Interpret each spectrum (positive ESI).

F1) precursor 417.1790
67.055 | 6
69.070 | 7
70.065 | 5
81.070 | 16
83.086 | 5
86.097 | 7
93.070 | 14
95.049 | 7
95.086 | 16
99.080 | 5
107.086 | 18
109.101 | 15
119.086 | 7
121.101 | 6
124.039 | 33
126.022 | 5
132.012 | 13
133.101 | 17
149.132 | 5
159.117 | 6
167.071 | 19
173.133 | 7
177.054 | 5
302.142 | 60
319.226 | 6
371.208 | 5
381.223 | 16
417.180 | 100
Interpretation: Likely formula C23H26N2O4 ([M+Na]+, ion C23H26N2NaO4+). Another ion of the same compound would help confirm this. Retention time: 3.7 min.

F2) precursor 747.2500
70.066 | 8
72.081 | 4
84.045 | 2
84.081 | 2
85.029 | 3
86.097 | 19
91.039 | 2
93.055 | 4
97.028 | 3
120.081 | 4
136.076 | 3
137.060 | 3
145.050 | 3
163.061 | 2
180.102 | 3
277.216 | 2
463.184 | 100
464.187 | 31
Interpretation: By mass alone: 86.097 C5H12N+, 70.066 C4H8N+. Retention time: 3.2 min.

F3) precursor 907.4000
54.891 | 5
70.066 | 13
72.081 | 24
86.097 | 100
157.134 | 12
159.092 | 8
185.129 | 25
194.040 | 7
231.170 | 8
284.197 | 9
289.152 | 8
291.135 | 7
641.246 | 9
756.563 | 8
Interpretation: By mass alone: 86.097 C5H12N+, 72.081 C4H10N+, 70.066 C4H8N+. Retention time: 3.6 min.

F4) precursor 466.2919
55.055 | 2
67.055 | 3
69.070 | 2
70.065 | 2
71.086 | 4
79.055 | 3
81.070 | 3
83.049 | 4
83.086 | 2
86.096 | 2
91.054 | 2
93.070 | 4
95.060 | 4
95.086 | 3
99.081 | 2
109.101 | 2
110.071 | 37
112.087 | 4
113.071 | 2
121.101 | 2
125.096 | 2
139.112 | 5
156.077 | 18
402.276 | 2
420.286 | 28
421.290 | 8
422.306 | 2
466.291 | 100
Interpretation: Mass differences fit CH2O2 to 420.286. Fragment formulas: 420.286 C23H38N3O4+, 156.077 C6H10N3O2+, 110.071 C5H8N3+. Tentative composition C24H40N3O6+. Retention time: 3.2 min.

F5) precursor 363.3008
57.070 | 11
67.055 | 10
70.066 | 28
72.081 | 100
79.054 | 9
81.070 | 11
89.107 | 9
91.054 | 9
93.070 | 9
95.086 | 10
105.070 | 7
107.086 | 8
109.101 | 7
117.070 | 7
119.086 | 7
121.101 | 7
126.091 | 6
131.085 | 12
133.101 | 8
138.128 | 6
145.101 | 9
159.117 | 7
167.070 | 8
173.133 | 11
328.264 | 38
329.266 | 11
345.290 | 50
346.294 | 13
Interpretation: Mass differences fit H2O to 345.290, H2O + NH3 to 328.264. Tentative composition C22H39N2O2+. Another ion of the same compound would help confirm this. Retention time: 4.0 min.

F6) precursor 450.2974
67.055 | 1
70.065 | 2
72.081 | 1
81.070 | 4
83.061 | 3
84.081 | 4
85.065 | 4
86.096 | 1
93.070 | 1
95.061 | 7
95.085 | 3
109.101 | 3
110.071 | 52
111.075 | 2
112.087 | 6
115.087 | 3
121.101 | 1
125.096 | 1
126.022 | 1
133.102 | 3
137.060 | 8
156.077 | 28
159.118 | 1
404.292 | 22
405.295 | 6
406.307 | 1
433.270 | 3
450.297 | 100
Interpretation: Mass differences fit CH2O2 to 404.292. Likely formula C24H39N3O5 ([M+H]+, ion C24H40N3O5+). Class: Carboxylic acids and derivatives. A better scan would help confirm this. Retention time: 3.3 min.

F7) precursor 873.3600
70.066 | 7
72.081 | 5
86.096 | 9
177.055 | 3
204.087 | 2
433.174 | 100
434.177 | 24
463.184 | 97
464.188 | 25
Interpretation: By mass alone: 86.096 C5H12N+, 72.081 C4H10N+, 70.066 C4H8N+. Retention time: 3.2 min.

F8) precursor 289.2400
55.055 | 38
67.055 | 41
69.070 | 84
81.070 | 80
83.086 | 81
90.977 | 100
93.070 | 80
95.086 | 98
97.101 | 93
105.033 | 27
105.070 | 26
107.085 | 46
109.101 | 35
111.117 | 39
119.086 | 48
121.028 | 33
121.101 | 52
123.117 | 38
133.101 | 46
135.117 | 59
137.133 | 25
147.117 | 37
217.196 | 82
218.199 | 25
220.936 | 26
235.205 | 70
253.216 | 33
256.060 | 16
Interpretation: Fragment formulas: 217.196 C16H25+, 97.101 C7H13+, 95.086 C7H11+, 83.086 C6H11+, 81.070 C6H9+, 69.070 C5H9+. Composition C16H33O4+; not identified further. Class: Fatty Acyls. Retention time: 3.9 min.

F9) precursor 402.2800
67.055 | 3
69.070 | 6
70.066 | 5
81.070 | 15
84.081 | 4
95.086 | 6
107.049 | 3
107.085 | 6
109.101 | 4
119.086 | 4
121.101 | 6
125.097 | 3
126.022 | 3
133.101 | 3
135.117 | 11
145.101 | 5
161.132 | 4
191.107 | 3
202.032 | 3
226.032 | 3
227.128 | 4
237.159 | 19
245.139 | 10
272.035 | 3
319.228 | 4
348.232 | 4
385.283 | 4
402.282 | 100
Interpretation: By mass alone: 135.117 C10H15+, 121.101 C9H13+, 107.085 C8H11+, 81.070 C6H9+, 69.070 C5H9+. Retention time: 4.0 min.

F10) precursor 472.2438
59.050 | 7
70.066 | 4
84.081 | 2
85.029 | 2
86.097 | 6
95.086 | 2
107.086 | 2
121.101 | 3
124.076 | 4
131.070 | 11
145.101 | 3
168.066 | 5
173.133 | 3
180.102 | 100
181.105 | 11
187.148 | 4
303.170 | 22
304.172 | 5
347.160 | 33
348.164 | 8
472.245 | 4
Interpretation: By mass alone: 86.097 C5H12N+, 59.050 C3H7O+. Formula candidates: C25H34N3O6+, score 0.17. Retention time: 3.2 min.

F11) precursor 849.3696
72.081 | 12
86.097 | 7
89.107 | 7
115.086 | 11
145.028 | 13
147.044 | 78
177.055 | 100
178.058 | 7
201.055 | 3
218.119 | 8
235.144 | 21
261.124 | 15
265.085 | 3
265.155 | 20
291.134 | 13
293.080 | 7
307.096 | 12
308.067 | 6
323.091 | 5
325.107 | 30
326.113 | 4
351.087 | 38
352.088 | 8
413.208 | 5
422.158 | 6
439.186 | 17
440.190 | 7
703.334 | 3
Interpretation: Fragment formulas: 265.155 C14H21N2O3+, 235.144 C13H19N2O2+, 177.055 C10H9O3+, 147.044 C9H7O2+. Tentative composition C47H53N4O11+. Retention time: 3.8 min.

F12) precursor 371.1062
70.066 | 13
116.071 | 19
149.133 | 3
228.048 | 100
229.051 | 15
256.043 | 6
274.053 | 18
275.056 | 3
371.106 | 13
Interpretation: Fragment formulas: 274.053 C14H12NO3S+, 228.048 C13H10NOS+, 116.071 C5H10NO2+. Tentative composition C19H19N2O4S+. Class: Carboxylic acids and derivatives. Retention time: 3.9 min.

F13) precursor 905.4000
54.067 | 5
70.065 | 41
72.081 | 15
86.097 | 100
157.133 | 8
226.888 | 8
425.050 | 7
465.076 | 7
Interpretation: By mass alone: 86.097 C5H12N+, 72.081 C4H10N+, 70.065 C4H8N+. Retention time: 3.7 min.

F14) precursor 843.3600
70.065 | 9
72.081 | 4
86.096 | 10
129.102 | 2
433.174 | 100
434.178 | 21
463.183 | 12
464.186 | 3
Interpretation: Tentative composition C46H52N4NaO10+. Another ion of the same compound would help confirm this. Retention time: 3.2 min.

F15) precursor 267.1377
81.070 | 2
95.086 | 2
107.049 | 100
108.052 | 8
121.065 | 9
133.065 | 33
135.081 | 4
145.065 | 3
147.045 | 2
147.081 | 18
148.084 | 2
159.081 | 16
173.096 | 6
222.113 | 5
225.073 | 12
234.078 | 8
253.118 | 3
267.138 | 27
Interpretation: Assigned ions: 173.096 C12H13O+, 159.081 C11H11O+, 147.081 C10H11O+, 133.065 C9H9O+, 121.065 C8H9O+, 107.049 C7H7O+. Likely formula C18H18O2 ([M+H]+, ion C18H19O2+). Retention time: 3.1 min.
Ranked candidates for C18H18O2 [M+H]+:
4b,5,6,10b,11,12-hexahydrochrysene-2,8-diol, Oc1ccc2c(c1)CCC1c3ccc(O)cc3CCC21 (0.08)
Oc1ccc2c(c1)CCC1(C2)Cc2ccc(O)cc2C1 (0.05)
Oc1ccc2c(c1)CC1(CC2)Cc2ccc(O)cc2C1 (0.04)
other (0.83)

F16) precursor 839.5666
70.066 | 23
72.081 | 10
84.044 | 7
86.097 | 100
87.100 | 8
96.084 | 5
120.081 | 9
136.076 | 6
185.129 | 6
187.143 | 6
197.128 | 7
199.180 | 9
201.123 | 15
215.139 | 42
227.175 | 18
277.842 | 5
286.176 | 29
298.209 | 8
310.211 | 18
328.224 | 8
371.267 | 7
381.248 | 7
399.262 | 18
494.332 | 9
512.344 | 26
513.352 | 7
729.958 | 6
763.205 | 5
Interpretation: Fragments: 227.175 C12H23N2O2+, 215.139 C10H19N2O3+, 86.097 C5H12N+, 70.066 C4H8N+. Tentative composition C41H75N8O10+. Retention time: 3.4 min.

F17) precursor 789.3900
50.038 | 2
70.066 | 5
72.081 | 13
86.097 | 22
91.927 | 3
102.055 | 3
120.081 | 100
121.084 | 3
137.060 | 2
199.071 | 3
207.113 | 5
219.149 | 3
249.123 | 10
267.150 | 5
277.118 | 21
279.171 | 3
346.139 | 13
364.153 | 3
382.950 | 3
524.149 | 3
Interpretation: By mass alone: 120.081 C8H10N+, 86.097 C5H12N+, 72.081 C4H10N+. Retention time: 3.4 min.

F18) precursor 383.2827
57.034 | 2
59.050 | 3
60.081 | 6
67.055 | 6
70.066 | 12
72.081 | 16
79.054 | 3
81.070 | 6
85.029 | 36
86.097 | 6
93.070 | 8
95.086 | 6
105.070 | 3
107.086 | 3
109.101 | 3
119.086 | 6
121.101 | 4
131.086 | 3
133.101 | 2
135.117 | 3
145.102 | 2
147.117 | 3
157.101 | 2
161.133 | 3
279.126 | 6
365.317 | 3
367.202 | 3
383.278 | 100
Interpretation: By mass alone: 95.086 C7H11+, 93.070 C7H9+, 85.029 C4H5O2+, 72.081 C4H10N+, 70.066 C4H8N+. Retention time: 3.4 min.

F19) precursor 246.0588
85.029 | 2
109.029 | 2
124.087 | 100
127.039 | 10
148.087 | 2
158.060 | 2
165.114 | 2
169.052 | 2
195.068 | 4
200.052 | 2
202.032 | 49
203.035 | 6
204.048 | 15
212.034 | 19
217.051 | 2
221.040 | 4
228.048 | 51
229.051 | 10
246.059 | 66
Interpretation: Mass differences fit H2O to 228.048, C2H2O to 204.048. Composition C13H12NO2S+; not identified further. A better scan would help confirm this. Retention time: 3.7 min.

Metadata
Organism or sample type: Mus musculus
Mass spectrometer: Q Exactive
Preparation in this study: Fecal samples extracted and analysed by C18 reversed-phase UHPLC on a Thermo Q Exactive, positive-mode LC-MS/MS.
This injection: medium: regular chow diet; method: C18 RP UHPLC, Q Exactive, positive mode; material: feces; latitude and longitude as deposited: 42.06 N, 87.67 W; time: day 2 of sleep disruption; strain: C57BL/6N; treatment: sleep disruption
Title: ONR MouseStudy
